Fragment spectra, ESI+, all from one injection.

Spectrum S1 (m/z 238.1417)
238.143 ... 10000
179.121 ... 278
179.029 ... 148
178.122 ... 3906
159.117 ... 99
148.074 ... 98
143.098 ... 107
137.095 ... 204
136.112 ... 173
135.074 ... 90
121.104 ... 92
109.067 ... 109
C13H20NO3+; most likely C13H19NO3 as [M+H]+. No structure assigned. This scan alone may not settle the call. Confidence 0.71. RT 72 s.
Peaks:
  136.112 = C9H14N+ loss of C4H6O3
  137.095 = C9H13O+ loss of C4H7NO2
  178.122 = C11H16NO+ loss of C2H4O2
  238.143 = C13H20NO3+ (precursor)

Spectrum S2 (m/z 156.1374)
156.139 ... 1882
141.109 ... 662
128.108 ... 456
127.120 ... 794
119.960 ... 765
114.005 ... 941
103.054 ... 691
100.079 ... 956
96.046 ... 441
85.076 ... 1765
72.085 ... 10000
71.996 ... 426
Best ion formula, uncertain: C9H18NO+. This scan alone may not settle the call. Much of the strong signal is not assigned to this ion. RT 75 s.

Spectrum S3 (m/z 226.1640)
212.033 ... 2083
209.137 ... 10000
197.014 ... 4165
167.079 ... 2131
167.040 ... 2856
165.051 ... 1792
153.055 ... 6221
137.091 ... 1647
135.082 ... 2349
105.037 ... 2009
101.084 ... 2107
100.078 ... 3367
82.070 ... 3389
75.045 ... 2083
Losses from the precursor: NH3 to 209.137. RT 78 s.

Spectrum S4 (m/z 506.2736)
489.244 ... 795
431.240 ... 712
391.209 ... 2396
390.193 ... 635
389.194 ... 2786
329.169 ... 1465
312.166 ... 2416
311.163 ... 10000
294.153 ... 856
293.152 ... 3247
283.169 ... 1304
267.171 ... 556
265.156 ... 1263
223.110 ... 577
C27H40NO8+; most likely C27H36O8 as [M+NH4]+. No structure assigned. This scan alone may not settle the call. Confidence 0.89. RT 93 s.
Peaks:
  223.110 = C16H15O+
  265.156 = C19H21O+
  267.171 = C19H23O+
  283.169 = C19H23O2+
  311.163 = C20H23O3+ loss of C7H17NO5
  389.194 = C22H29O6+ loss of C5H11NO2
  390.193 = C21H28NO6+ loss of C6H12O2
  391.209 = C22H31O6+ loss of C5H9NO2
  431.240 = C25H35O6+ loss of C2H5NO2
  489.244 = C27H37O8+ loss of NH3
Candidates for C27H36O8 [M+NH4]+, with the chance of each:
  CC=C(C)C(=O)OC12CC(C)C3(O)C(C=C(CO)CC4(O)C(=O)C(C)=CC43)C1C2(C)COC(C)=O 0.11
  CC=C(C)C(=O)OC1C(C)C2(O)C(C=C(CO)CC3(OC(C)=O)C(=O)C(C)=CC32)C2C(C)(C)C12O 0.03
  something else 0.86

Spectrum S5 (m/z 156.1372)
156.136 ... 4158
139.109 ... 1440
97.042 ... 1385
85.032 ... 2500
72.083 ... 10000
Ion formula C9H18NO+; adduct and structure open. May be an in-source fragment. Much of the strong signal is not assigned to this ion. RT 93 s.

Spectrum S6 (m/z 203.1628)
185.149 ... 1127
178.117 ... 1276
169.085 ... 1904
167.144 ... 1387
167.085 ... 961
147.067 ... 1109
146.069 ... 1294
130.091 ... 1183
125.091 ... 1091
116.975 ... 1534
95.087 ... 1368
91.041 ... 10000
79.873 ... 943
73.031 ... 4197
No annotation. RT 98 s.

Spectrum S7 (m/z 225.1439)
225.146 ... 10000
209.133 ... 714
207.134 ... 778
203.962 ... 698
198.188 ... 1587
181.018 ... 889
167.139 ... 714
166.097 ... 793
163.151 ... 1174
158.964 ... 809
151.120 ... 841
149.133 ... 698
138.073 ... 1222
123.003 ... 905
Losses from the precursor: H2O to 207.134. Small ions: 149.133 C11H17+. RT 100 s.

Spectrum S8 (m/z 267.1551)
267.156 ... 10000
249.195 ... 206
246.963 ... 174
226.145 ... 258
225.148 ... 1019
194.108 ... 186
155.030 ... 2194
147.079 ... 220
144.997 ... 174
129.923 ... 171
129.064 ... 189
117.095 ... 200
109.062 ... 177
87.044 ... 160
Small ions: 87.044 C4H7O2+. RT 101 s.

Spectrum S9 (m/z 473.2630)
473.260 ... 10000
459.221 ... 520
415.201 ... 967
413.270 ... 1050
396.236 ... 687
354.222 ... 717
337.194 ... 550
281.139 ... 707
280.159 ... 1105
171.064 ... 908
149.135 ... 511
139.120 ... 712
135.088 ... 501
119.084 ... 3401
Unknown. RT 107 s.

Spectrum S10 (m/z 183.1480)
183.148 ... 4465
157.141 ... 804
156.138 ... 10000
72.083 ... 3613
C10H19N2O+; most likely C10H18N2O as [M+H]+. No structure assigned. This scan alone may not settle the call. Confidence 0.92. RT 116 s.
Peaks:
  156.138 = C9H18NO+ loss of HCN
  183.148 = C10H19N2O+ (precursor)
Candidates, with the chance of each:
  N-(1-cyano-2-methylpropyl)-3-methylbutanamide, CC(C)CC(=O)NC(C#N)C(C)C as [M+H]+ 0.07
  Valrocemide, CCCC(CCC)C(=O)NCC(N)=O as [M+H-H2O]+ 0.04
  N-(1-cyano-2-methylpropyl)-2,2-dimethylpropanamide, CC(C)C(C#N)NC(=O)C(C)(C)C as [M+H]+ 0.03
  something else 0.86

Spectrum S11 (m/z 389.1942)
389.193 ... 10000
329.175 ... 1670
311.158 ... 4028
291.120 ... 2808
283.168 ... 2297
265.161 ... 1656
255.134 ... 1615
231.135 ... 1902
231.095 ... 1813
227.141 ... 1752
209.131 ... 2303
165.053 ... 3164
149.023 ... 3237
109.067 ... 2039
Best ion formula, uncertain: C22H29O6+. This scan alone may not settle the call. Confidence 0.57. RT 120 s.
Peaks:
  149.023 = C8H5O3+
  165.053 = C9H9O3+
  209.131 = C16H17+ loss of C6H12O6
  227.141 = C16H19O+ loss of C6H10O5
  231.135 = C15H19O2+ loss of C7H10O4
  283.168 = C19H23O2+ loss of C3H6O4
  291.120 = C16H19O5+ loss of C6H10O
  329.175 = C20H25O4+ loss of C2H4O2
  389.193 = C22H29O6+ (precursor)

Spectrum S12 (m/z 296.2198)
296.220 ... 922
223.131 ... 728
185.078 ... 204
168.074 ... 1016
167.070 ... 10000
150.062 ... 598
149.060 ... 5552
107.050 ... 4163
Best ion formula, uncertain: C17H30NO3+. Confidence 0.73. RT 134 s.
Peaks:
  107.050 = C7H7O+ loss of C10H23NO2
  149.060 = C9H9O2+ loss of C8H21NO
  167.070 = C9H11O3+ loss of C8H19N
  223.131 = C13H19O3+ loss of C4H11N
  296.220 = C17H30NO3+ (precursor)

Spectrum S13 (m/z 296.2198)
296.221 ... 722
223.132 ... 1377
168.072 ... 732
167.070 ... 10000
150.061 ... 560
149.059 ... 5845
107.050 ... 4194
Best ion formula, uncertain: C17H30NO3+. Confidence 0.73. RT 135 s.
Peaks:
  107.050 = C7H7O+ loss of C10H23NO2
  149.059 = C9H9O2+ loss of C8H21NO
  167.070 = C9H11O3+ loss of C8H19N
  223.132 = C13H19O3+ loss of C4H11N
  296.221 = C17H30NO3+ (precursor)

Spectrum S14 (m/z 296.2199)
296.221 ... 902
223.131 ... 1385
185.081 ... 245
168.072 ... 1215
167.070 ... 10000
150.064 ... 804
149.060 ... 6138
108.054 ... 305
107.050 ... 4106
Best ion formula, uncertain: C17H30NO3+. Confidence 0.73. RT 135 s.
Peaks:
  107.050 = C7H7O+ loss of C10H23NO2
  149.060 = C9H9O2+ loss of C8H21NO
  167.070 = C9H11O3+ loss of C8H19N
  223.131 = C13H19O3+ loss of C4H11N
  296.221 = C17H30NO3+ (precursor)

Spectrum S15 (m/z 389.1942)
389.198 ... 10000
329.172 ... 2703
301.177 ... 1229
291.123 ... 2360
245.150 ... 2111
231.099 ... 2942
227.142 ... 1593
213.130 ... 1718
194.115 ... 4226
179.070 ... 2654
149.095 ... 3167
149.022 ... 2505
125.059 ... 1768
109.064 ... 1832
Best ion formula, uncertain: C22H29O6+. This scan alone may not settle the call. Confidence 0.82. RT 136 s.
Peaks:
  109.064 = C7H9O+
  125.059 = C7H9O2+
  149.022 = C8H5O3+
  149.095 = C10H13O+
  179.070 = C10H11O3+
  227.142 = C16H19O+ loss of C6H10O5
  231.099 = C14H15O3+ loss of C8H14O3
  245.150 = C16H21O2+ loss of C6H8O4
  291.123 = C16H19O5+ loss of C6H10O
  301.177 = C19H25O3+ loss of C3H4O3
  329.172 = C20H25O4+ loss of C2H4O2
  389.198 = C22H29O6+ (precursor)

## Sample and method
Source given for the study: eudicotyledons
Instrument: Maxis II q-TOF
Preparation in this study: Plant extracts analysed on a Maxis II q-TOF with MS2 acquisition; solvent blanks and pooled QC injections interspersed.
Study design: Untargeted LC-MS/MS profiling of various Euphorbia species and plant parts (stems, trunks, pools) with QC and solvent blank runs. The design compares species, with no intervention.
Sample metadata: material: main branch
Data set: Various plant parts
MassIVE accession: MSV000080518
